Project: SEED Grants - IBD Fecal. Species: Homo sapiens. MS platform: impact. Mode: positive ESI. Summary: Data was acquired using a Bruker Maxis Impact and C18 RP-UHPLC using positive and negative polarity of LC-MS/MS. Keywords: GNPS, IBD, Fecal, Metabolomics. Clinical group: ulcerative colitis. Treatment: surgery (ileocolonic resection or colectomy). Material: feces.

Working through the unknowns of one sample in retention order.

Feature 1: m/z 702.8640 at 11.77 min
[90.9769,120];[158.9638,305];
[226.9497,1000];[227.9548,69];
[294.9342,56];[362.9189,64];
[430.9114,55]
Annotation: Likely salt cluster ion: C7H14O21P2Na9+. This scan alone may not settle the call.

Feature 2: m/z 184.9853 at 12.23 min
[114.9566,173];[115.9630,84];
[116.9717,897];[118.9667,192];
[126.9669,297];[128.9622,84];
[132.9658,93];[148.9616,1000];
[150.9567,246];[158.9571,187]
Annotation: Likely inorganic or metal-containing ion.

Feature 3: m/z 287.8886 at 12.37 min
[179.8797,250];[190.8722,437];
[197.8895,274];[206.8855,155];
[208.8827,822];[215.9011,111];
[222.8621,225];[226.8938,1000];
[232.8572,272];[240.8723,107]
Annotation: Likely inorganic or metal-containing ion.

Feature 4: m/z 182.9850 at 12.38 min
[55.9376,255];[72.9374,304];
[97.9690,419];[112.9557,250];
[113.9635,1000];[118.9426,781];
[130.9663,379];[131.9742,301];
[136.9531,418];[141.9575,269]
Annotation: Likely inorganic or metal-containing ion.
